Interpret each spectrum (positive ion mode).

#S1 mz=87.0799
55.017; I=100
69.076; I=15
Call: Composition C5H11O+; not identified further. This scan alone may not settle the call. Much of the strong signal is not assigned to this ion. Elutes at 11.9 min.

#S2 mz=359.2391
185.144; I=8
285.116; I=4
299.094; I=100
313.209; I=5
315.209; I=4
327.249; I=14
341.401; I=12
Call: Likely siloxane background ion. This scan alone may not settle the call. Elutes at 11.9 min.

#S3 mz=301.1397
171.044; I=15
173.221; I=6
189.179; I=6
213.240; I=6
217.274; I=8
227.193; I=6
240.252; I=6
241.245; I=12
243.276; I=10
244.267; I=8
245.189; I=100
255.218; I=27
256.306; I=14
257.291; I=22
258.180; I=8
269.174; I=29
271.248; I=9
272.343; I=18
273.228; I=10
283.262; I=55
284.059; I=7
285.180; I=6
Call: Composition C16H22NaO4+; not identified further. Another ion of the same compound would help confirm this. Much of the strong signal is not assigned to this ion. Elutes at 11.9 min.

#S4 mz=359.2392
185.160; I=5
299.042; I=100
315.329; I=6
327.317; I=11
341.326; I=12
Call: Likely siloxane background ion. This scan alone may not settle the call. Elutes at 11.9 min.

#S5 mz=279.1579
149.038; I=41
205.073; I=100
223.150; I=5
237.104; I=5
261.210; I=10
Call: Composition C16H23O4+; not identified further. This scan alone may not settle the call. Much of the strong signal is not assigned to this ion. Elutes at 11.9 min.

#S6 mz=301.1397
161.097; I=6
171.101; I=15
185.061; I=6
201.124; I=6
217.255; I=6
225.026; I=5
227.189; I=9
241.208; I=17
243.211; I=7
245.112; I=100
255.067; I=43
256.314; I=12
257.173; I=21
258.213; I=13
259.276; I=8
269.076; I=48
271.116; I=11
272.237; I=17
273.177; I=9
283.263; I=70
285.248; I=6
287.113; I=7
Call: Composition C16H22NaO4+; not identified further. Another ion of the same compound would help confirm this. Much of the strong signal is not assigned to this ion. Elutes at 12.0 min.

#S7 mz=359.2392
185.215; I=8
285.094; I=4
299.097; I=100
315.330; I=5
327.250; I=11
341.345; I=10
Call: Likely siloxane background ion. This scan alone may not settle the call. Elutes at 12.0 min.

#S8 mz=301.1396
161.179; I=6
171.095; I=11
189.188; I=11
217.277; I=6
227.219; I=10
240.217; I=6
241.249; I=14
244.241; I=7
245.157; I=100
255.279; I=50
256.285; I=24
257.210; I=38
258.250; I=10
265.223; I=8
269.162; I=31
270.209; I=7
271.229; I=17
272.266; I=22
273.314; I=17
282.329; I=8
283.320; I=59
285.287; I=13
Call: Ion formula probably C16H22NaO4+. Another ion of the same compound would help confirm this. Much of the strong signal is not assigned to this ion. Elutes at 12.0 min.

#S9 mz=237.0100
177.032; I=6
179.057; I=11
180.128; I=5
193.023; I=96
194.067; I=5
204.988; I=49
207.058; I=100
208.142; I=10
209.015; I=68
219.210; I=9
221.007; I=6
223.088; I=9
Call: Likely inorganic or metal-containing ion. This scan alone may not settle the call. Elutes at 12.0 min.

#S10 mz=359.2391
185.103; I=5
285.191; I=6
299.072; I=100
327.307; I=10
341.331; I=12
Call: Likely siloxane background ion. This scan alone may not settle the call. Elutes at 12.0 min.

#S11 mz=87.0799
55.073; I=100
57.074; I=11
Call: Ion formula probably C5H11O+. This scan alone may not settle the call. Much of the strong signal is not assigned to this ion. Elutes at 12.0 min.

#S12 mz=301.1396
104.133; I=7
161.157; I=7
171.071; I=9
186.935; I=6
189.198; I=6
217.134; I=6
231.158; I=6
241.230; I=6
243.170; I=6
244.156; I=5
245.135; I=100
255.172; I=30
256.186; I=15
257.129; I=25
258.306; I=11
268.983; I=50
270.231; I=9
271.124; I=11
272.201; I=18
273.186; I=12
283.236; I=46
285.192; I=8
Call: Ion formula probably C16H22NaO4+. Another ion of the same compound would help confirm this. Much of the strong signal is not assigned to this ion. Elutes at 12.0 min.

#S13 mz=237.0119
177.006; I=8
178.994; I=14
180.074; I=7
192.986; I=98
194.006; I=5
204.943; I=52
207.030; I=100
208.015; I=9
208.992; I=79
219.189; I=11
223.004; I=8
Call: Likely inorganic or metal-containing ion. This scan alone may not settle the call. Elutes at 12.0 min.

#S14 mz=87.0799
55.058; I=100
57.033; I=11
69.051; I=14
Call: Composition C5H11O+; not identified further. This scan alone may not settle the call. Much of the strong signal is not assigned to this ion. Elutes at 12.0 min.

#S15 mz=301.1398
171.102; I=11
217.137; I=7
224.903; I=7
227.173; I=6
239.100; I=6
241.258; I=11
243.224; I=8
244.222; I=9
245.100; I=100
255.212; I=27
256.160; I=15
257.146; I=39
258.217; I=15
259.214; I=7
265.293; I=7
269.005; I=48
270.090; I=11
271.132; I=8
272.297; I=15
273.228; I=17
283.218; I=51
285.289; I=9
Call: Composition C16H22NaO4+; not identified further. Another ion of the same compound would help confirm this. Much of the strong signal is not assigned to this ion. Elutes at 12.0 min.

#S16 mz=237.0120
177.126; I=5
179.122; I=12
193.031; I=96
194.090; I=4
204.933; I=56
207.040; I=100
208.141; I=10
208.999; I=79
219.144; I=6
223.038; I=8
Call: Likely inorganic or metal-containing ion. This scan alone may not settle the call. Elutes at 12.0 min.

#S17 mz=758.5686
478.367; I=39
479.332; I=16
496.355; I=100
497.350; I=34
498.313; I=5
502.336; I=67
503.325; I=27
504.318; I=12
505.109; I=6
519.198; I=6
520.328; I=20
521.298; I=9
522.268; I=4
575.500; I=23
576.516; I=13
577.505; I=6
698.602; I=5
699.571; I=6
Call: Ion formula probably C42H81NO8P+. This scan alone may not settle the call. Elutes at 12.0 min.

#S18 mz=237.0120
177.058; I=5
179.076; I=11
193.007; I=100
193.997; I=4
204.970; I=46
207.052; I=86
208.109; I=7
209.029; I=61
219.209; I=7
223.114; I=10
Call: Likely inorganic or metal-containing ion. This scan alone may not settle the call. Elutes at 12.0 min.

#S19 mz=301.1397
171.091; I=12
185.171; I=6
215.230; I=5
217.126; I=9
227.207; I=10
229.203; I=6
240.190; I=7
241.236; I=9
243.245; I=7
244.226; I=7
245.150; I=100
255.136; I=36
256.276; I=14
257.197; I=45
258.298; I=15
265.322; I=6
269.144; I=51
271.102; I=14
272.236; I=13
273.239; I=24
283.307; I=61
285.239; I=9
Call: Precursor loses CH2O2 to 255.136. Ion formula probably C16H22NaO4+. Another ion of the same compound would help confirm this. Much of the strong signal is not assigned to this ion. Elutes at 12.0 min.

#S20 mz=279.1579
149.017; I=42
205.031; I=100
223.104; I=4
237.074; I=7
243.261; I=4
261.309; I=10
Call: Ion formula probably C16H23O4+. This scan alone may not settle the call. Much of the strong signal is not assigned to this ion. Elutes at 12.0 min.

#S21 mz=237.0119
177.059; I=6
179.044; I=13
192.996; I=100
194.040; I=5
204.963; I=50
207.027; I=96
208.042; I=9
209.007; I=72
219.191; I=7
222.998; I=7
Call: Likely inorganic or metal-containing ion. This scan alone may not settle the call. Elutes at 12.0 min.

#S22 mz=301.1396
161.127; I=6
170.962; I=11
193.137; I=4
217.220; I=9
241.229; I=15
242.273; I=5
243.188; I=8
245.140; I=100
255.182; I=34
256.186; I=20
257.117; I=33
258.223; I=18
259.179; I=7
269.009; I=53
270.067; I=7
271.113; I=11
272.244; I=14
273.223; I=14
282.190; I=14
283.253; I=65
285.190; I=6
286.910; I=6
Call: Ion formula probably C16H22NaO4+. Another ion of the same compound would help confirm this. Much of the strong signal is not assigned to this ion. Elutes at 12.0 min.

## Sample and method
Source: Homo sapiens
MS platform: LTQ Orbitrap Velos (Thermo Scientific)
This injection: material: maternal plasma
Dataset: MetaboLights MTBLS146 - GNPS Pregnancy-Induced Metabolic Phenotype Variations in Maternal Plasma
